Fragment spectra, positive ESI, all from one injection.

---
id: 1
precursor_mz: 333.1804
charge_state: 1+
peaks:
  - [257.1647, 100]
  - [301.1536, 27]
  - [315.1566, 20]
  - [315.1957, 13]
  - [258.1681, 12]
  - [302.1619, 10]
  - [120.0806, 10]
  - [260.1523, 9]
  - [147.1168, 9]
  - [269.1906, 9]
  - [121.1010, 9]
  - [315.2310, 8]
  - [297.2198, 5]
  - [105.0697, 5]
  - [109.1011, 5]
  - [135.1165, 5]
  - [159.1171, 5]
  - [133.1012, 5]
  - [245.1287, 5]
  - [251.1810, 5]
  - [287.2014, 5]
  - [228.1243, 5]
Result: Likely formula C18H24N2O4 ([M+H]+, ion C18H25N2O4+). Confidence 0.71. Eluted at 234 s.
Peaks:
- 105.0697 C8H9+
- 109.1011 C8H13+
- 120.0806 C8H10N+
- 121.1010 C9H13+
- 133.1012 C10H13+
- 135.1165 C10H15+ (loss of C8H10N2O4)
- 147.1168 C11H15+ (loss of C7H10N2O4)
- 159.1171 C12H15+ (loss of C6H10N2O4)
- 245.1287 C14H17N2O2+ (loss of C4H8O2)
- 257.1647 C16H21N2O+ (loss of C2H4O3)
- 301.1536 C17H21N2O3+ (loss of CH4O)

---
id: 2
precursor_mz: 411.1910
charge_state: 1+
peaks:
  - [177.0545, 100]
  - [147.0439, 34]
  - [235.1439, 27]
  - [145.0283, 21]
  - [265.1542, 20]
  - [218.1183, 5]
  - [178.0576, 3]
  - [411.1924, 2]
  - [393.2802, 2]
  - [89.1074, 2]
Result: [M+H]+ of C23H26N2O5, probably COc1cc(C=CC(=O)NCCCCNC(=O)C=Cc2ccc(O)cc2)ccc1O. Likely class: Cinnamic acids and derivatives. Confidence 0.72. Eluted at 224 s.
Peaks:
- 145.0283 C9H5O2+
- 147.0439 C9H7O2+ coumaroyl acylium
- 177.0545 C10H9O3+ feruloyl acylium
- 218.1183 C13H16NO2+ (piece *CCCCNC(=O)C=Cc1ccc(O)cc1)
- 235.1439 C13H19N2O2+ (piece *NCCCCNC(=O)C=Cc1ccc(O)cc1)
- 265.1542 C14H21N2O3+ (loss of C9H6O2)
- 411.1924 C23H27N2O5+ (precursor)
Possible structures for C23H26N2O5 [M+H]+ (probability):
- COc1cc(C=CC(=O)NCCCCNC(=O)C=Cc2ccc(O)cc2)ccc1O, p=0.72
- Coumaroyl feruloylputrescine, COc1cc(C=CC(=O)N(CCCCN)C(=O)C=Cc2ccc(O)cc2)ccc1O, p=0.04
- other, p=0.24

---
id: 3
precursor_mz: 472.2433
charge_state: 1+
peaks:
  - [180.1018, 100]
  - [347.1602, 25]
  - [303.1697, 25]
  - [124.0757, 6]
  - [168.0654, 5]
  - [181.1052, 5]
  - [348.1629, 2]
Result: Ion formula C25H34N3O6+; adduct and structure open. A better scan would help confirm this. Confidence 0.92. Eluted at 226 s.
Peaks:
- 124.0757 C7H10NO+
- 168.0654 C8H10NO3+
- 180.1018 C10H14NO2+
- 303.1697 C17H23N2O3+ (loss of C8H11NO3)
- 347.1602 C18H23N2O5+ (loss of C7H11NO)

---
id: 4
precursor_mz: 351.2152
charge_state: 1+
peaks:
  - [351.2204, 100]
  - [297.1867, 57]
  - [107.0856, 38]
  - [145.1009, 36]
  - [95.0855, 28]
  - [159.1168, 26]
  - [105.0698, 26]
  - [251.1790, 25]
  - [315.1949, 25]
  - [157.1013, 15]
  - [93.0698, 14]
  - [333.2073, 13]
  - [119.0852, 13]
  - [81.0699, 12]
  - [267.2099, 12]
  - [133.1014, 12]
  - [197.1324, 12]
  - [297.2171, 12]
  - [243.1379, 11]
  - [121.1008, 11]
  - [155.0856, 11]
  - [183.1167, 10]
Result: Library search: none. No confident formula. Precursor loses 2 H2O to 315.1949. Small ions: 159.1168 C12H15+, 157.1013 C12H13+, 155.0856 C12H11+, 145.1009 C11H13+, 133.1014 C10H13+, 121.1008 C9H13+, 119.0852 C9H11+, 107.0856 C8H11+, 105.0698 C8H9+, 95.0855 C7H11+, 93.0698 C7H9+, 81.0699 C6H9+. Eluted at 220 s.

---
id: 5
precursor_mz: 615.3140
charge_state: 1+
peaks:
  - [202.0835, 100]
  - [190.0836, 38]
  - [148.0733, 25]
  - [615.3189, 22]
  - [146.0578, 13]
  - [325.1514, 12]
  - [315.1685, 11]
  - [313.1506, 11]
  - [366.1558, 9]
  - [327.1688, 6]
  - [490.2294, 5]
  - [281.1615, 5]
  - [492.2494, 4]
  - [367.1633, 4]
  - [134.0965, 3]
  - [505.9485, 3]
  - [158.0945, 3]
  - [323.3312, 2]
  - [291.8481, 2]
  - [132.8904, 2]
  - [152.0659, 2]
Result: [M+Na]+ of C33H44N4O6; best candidate, uncertain: Urobilinogen, CCC1=C(C)C(Cc2[nH]c(Cc3[nH]c(CC4NC(=O)C(C)=C4CC)c(C)c3CCC(=O)O)c(CCC(=O)O)c2C)NC1=O. Likely class: Tetrapyrroles and derivatives. Confidence 0.68. Eluted at 228 s.
Peaks:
- 146.0578 C7H9NNaO+
- 148.0733 C7H11NNaO+
- 190.0836 C9H13NNaO2+
- 202.0835 C10H13NNaO2+
- 313.1506 C13H21N4O5+
- 315.1685 C16H24N2NaO3+
- 327.1688 C17H24N2NaO3+
- 367.1633 C19H24N2NaO4+
- 490.2294 C26H33N3NaO5+ (loss of C7H11NO)
- 615.3189 C33H44N4NaO6+ (precursor)
Possible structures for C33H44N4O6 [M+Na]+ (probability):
- Urobilinogen, CCC1=C(C)C(Cc2[nH]c(Cc3[nH]c(CC4NC(=O)C(C)=C4CC)c(C)c3CCC(=O)O)c(CCC(=O)O)c2C)NC1=O, p=0.68
- CCC1=C(C)C(Cc2[nH]c(Cc3[nH]c(CC4NC(=O)C(CC)=C4C)c(C)c3CCC(=O)O)c(CCC(=O)O)c2C)NC1=O, p=0.08
- other, p=0.24

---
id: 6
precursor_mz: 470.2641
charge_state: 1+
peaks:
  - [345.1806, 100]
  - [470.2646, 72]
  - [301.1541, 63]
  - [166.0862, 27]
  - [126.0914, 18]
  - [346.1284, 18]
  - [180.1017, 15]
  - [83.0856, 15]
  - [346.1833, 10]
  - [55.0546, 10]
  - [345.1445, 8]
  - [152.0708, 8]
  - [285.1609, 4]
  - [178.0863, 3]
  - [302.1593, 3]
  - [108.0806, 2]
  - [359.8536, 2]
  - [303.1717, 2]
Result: Tentative composition C26H36N3O5+. Possibly formed in the source. Confidence 0.87. Eluted at 217 s.
Peaks:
- 55.0546 C4H7+
- 83.0856 C6H11+
- 126.0914 C7H12NO+
- 152.0708 C8H10NO2+
- 166.0862 C9H12NO2+
- 180.1017 C10H14NO2+
- 301.1541 C17H21N2O3+ (loss of C9H15NO2)
- 345.1445 C18H21N2O5+ (loss of C8H15N)
- 345.1806 C19H25N2O4+ (loss of C7H11NO)
- 470.2646 C26H36N3O5+ (precursor)

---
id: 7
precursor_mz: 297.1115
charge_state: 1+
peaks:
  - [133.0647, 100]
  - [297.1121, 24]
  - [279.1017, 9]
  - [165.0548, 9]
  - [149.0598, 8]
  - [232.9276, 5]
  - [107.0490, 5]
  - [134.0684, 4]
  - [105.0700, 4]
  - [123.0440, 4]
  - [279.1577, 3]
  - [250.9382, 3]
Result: Ion formula C18H17O4+; adduct and structure open. Confidence 1.00. Eluted at 216 s.
Peaks:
- 107.0490 C7H7O+ (loss of C11H10O3)
- 133.0647 C9H9O+ (loss of C9H8O3)
- 149.0598 C9H9O2+ (loss of C9H8O2)
- 165.0548 C9H9O3+ (loss of C9H8O)
- 279.1017 C18H15O3+ (loss of H2O)
- 297.1121 C18H17O4+ (precursor)
Possible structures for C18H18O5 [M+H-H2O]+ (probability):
- 4-Hydroxyenterolactone, O=C1OCC(Cc2cccc(O)c2)C1Cc1ccc(O)c(O)c1, p=0.24
- 5-Hydroxyenterolactone, O=C1OCC(Cc2cccc(O)c2)C1Cc1cc(O)cc(O)c1, p=0.20
- 6-Hydroxyenterolactone, O=C1OCC(Cc2cccc(O)c2)C1Cc1cc(O)ccc1O, p=0.09
- 2-Hydroxyenterolactone, O=C1OCC(Cc2cccc(O)c2)C1Cc1cccc(O)c1O, p=0.04
- other, p=0.43

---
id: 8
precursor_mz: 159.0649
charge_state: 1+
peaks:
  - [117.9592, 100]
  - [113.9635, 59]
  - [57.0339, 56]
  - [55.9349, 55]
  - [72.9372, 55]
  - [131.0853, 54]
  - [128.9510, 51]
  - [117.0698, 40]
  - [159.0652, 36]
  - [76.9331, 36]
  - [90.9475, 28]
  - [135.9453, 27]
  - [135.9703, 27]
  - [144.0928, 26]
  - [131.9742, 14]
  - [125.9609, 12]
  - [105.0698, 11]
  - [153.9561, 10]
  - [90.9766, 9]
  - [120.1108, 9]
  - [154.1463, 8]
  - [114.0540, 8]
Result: Tentative composition C7H11O4+. A better scan would help confirm this. Much of the strong signal is not assigned to this ion. Eluted at 224 s.

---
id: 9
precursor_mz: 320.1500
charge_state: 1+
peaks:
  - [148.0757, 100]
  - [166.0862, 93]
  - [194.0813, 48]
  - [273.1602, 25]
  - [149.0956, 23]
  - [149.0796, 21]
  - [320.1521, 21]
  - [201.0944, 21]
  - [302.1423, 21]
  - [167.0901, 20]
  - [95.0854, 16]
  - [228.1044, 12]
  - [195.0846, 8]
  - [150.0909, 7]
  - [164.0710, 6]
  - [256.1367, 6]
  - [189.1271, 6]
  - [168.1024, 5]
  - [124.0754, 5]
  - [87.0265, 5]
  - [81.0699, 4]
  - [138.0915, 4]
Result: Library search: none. Ranked ion formulas (unconfirmed): C17H22NO5+ 0.49. Small ions: 150.0909 C9H12NO+, 95.0854 C7H11+. Eluted at 215 s.

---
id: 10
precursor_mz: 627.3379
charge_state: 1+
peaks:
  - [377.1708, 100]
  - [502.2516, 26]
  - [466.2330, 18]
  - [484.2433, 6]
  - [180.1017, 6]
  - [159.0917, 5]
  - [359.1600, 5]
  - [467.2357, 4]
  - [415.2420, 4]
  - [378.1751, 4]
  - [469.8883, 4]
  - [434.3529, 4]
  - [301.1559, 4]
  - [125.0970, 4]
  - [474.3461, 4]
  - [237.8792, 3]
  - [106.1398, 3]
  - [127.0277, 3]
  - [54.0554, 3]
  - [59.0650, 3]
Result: Tentative composition C33H47N4O8+. Confidence 0.63. Eluted at 223 s.
Peaks:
- 159.0917 C10H11N2+
- 180.1017 C10H14NO2+
- 359.1600 C19H23N2O5+
- 377.1708 C19H25N2O6+
- 466.2330 C26H32N3O5+ (loss of C7H15NO3)
- 484.2433 C26H34N3O6+ (loss of C7H13NO2)

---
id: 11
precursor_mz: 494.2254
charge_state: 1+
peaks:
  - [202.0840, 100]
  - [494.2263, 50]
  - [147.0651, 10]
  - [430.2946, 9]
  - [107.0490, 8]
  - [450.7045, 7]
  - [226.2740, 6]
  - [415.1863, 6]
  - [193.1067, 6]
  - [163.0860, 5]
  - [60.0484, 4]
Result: Tentative composition C25H33N3NaO6+. This ion alone may not settle the call. Confidence 0.84. Eluted at 226 s.
Peaks:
- 107.0490 C7H7O+
- 147.0651 C6H11O4+
- 163.0860 C9H11N2O+
- 193.1067 C8H17O5+
- 202.0840 C10H13NNaO2+
- 494.2263 C25H33N3NaO6+ (precursor)

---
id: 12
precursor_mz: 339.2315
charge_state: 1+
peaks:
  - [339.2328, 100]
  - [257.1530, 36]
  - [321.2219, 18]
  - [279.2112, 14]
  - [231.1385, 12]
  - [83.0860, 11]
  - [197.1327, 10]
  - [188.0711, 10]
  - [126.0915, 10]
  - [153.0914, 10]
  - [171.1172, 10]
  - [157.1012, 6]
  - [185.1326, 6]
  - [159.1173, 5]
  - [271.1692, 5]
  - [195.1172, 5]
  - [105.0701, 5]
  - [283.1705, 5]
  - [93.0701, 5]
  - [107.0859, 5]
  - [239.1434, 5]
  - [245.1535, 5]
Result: Tentative composition C23H31O2+. A better scan would help confirm this. Confidence 0.83. Eluted at 215 s.
Peaks:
- 83.0860 C6H11+
- 93.0701 C7H9+
- 105.0701 C8H9+
- 107.0859 C8H11+
- 153.0914 C9H13O2+ (loss of C14H18)
- 157.1012 C12H13+ (loss of C11H18O2)
- 159.1173 C12H15+ (loss of C11H16O2)
- 171.1172 C13H15+ (loss of C10H16O2)
- 185.1326 C14H17+ (loss of C9H14O2)
- 195.1172 C15H15+ (loss of C8H16O2)
- 197.1327 C15H17+ (loss of C8H14O2)
- 231.1385 C15H19O2+ (loss of C8H12)
- 239.1434 C17H19O+ (loss of C6H12O)
- 245.1535 C16H21O2+ (loss of C7H10)
- 257.1530 C17H21O2+ (loss of C6H10)
- 271.1692 C18H23O2+ (loss of C5H8)
- 279.2112 C21H27+ (loss of C2H4O2)
- 321.2219 C23H29O+ (loss of H2O)
- 339.2328 C23H31O2+ (precursor)

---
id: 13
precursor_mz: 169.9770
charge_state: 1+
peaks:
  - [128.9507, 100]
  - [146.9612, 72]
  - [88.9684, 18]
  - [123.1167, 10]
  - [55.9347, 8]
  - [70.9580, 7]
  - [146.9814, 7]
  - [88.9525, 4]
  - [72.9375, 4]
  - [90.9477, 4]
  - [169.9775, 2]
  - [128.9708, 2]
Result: Reads as inorganic or metal-containing ion. Confidence 0.80. Eluted at 225 s.

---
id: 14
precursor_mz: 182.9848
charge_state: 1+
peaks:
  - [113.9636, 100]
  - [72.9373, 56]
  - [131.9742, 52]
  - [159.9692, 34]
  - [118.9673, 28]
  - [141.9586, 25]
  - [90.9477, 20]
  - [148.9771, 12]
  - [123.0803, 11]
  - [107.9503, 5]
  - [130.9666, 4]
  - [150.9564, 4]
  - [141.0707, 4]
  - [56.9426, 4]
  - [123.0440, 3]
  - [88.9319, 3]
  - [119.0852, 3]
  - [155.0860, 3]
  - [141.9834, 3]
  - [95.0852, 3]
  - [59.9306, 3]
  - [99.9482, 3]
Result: Reads as inorganic or metal-containing ion. Confidence 0.80. Eluted at 222 s.

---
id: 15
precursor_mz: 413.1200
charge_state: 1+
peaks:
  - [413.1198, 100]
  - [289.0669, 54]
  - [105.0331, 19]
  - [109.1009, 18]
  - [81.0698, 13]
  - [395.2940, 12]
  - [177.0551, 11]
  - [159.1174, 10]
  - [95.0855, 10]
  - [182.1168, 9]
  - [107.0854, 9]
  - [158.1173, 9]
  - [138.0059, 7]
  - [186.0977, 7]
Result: Tentatively populin, O=C(OCC1OC(Oc2ccccc2CO)C(O)C(O)C1O)c1ccccc1 or a related isomer (C20H22O8, [M+Na]+). Confidence 0.55. Eluted at 218 s.
Peaks:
- 81.0698 C6H9+
- 95.0855 C7H11+
- 105.0331 C7H5O+
- 107.0854 C8H11+
- 109.1009 C8H13+
- 159.1174 C12H15+
- 177.0551 C10H9O3+
- 289.0669 C13H14NaO6+ (loss of C7H8O2)
- 413.1198 C20H22NaO8+ (precursor)
Possible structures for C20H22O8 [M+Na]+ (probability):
- populin, O=C(OCC1OC(Oc2ccccc2CO)C(O)C(O)C1O)c1ccccc1, p=0.23
- COc1ccc(OC2OC(CO)C(O)C(OC(=O)c3ccccc3)C2O)cc1, p=0.05
- other, p=0.72

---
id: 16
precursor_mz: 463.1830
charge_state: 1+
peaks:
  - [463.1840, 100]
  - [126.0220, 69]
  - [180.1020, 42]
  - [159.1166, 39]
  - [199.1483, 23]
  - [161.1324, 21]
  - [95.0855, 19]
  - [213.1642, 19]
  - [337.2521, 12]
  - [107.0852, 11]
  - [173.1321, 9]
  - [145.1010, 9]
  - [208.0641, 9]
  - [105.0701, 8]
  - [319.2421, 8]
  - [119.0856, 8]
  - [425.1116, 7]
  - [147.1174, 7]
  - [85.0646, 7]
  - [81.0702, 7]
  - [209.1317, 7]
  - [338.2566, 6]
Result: Tentative composition C24H28N2NaO6+. A better scan would help confirm this. Confidence 0.69. Eluted at 221 s.
Peaks:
- 81.0702 C6H9+
- 85.0646 C5H9O+
- 95.0855 C7H11+
- 105.0701 C8H9+
- 107.0852 C8H11+
- 119.0856 C9H11+
- 145.1010 C11H13+
- 147.1174 C11H15+
- 159.1166 C12H15+
- 161.1324 C12H17+
- 173.1321 C13H17+
- 180.1020 C10H14NO2+
- 199.1483 C15H19+
- 209.1317 C16H17+
- 213.1642 C16H21+
- 463.1840 C24H28N2NaO6+ (precursor)

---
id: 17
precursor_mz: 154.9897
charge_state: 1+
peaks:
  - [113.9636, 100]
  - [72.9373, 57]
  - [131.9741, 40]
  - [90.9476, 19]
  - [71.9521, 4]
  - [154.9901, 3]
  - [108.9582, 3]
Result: Reads as inorganic or metal-containing ion. Confidence 0.80. Eluted at 231 s.

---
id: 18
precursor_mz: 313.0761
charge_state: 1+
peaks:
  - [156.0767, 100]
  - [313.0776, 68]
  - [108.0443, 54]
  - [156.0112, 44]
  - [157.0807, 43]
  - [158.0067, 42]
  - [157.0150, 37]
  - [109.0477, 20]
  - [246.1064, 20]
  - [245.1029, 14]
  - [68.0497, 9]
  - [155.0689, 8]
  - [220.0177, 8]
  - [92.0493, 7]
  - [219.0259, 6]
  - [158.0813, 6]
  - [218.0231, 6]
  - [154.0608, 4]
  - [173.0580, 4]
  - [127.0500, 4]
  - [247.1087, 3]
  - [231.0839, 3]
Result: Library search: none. Ranked ion formulas (unconfirmed): C12H14FN4O3S+ 0.13. Small ions: 156.0767 C6H10N3O2+, 108.0443 C6H6NO+, 92.0493 C6H6N+, 68.0497 C4H6N+. Eluted at 218 s.

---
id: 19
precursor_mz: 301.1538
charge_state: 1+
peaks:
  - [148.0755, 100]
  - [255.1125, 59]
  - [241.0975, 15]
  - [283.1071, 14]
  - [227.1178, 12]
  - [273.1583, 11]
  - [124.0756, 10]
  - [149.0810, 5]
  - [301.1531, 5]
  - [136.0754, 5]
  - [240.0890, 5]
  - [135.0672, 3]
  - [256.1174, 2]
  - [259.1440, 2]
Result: Ion formula C17H21N2O3+; adduct and structure open. A better scan would help confirm this. Confidence 0.91. Eluted at 217 s.
Peaks:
- 124.0756 C7H10NO+ (loss of C10H11NO2)
- 136.0754 C8H10NO+ (loss of C9H11NO2)
- 148.0755 C9H10NO+ (loss of C8H11NO2)
- 227.1178 C14H15N2O+ (loss of C3H6O2)
- 241.0975 C14H13N2O2+ (loss of C3H8O)
- 255.1125 C15H15N2O2+ (loss of C2H6O)
- 301.1531 C17H21N2O3+ (precursor)

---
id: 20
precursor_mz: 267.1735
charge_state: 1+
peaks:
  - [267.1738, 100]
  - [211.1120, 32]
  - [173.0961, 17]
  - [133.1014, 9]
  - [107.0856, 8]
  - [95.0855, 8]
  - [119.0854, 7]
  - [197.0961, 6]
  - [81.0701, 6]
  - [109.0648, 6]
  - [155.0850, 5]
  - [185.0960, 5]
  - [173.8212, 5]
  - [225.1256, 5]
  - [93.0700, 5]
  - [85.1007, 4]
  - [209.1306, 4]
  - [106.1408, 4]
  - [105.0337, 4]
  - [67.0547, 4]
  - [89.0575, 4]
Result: [M+H-H2O]+ of C19H24O2; probably Methyltrienolone, CC1(O)CCC2C3CCC4=CC(=O)CCC4=C3C=CC21C or a near isomer. Confidence 0.82. Eluted at 230 s.
Peaks:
- 67.0547 C5H7+
- 81.0701 C6H9+ (loss of C13H14O)
- 85.1007 C6H13+ (loss of C13H10O)
- 93.0700 C7H9+ (loss of C12H14O)
- 95.0855 C7H11+ (loss of C12H12O)
- 105.0337 C7H5O+ (loss of C12H18)
- 107.0856 C8H11+ (loss of C11H12O)
- 109.0648 C7H9O+ (loss of C12H14)
- 119.0854 C9H11+ (loss of C10H12O)
- 133.1014 C10H13+ (loss of C9H10O)
- 155.0850 C12H11+ (loss of C7H12O)
- 173.0961 C12H13O+ (loss of C7H10)
- 185.0960 C13H13O+ (loss of C6H10)
- 197.0961 C14H13O+ (loss of C5H10)
- 211.1120 C15H15O+ (loss of C4H8)
- 267.1738 C19H23O+ (precursor)
Possible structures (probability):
- Methyltrienolone, CC1(O)CCC2C3CCC4=CC(=O)CCC4=C3C=CC21C as [M+H-H2O]+, p=0.40
- C=C1CCC2(C)CCC3=C(CCc4cc(O)ccc43)C12 as [M+H]+, p=0.04
- other, p=0.56

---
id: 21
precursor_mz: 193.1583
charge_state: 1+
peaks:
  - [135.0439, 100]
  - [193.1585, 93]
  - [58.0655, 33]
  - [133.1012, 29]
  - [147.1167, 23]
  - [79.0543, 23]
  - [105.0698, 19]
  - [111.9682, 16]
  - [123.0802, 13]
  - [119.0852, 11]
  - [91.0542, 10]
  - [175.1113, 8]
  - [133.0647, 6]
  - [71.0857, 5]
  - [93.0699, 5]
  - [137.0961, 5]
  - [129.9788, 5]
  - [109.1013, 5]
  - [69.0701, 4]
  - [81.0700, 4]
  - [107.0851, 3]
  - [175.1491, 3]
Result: Ion formula C13H21O+; adduct and structure open. Eluted at 225 s.

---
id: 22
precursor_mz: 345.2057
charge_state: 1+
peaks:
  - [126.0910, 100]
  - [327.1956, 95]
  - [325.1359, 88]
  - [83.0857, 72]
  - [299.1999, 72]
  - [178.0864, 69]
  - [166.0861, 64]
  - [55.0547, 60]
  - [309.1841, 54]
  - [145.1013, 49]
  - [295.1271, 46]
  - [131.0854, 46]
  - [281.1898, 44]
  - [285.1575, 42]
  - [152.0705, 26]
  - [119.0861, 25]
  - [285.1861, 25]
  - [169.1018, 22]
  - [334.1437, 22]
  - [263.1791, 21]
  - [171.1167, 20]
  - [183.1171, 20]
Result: Ion formula C21H29O4+; adduct and structure open. Confidence 0.92. Eluted at 232 s.
Peaks:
- 55.0547 C4H7+
- 83.0857 C6H11+
- 119.0861 C9H11+
- 131.0854 C10H11+
- 145.1013 C11H13+
- 169.1018 C13H13+ (loss of C8H16O4)
- 171.1167 C13H15+ (loss of C8H14O4)
- 183.1171 C14H15+ (loss of C7H14O4)
- 263.1791 C20H23+ (loss of CH6O4)
- 281.1898 C20H25O+ (loss of CH2O2 + H2O)
- 299.1999 C20H27O2+ (loss of CH2O2)
- 309.1841 C21H25O2+ (loss of 2 H2O)
- 327.1956 C21H27O3+ (loss of H2O)

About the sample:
Source: Rattus norvegicus
Instrument: Q Exactive
Preparation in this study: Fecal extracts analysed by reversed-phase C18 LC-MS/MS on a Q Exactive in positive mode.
Setting: normal light-dark cycle
Treatment: prebiotic diet
Material: feces
Study: ONR Primary - Rat - fecal
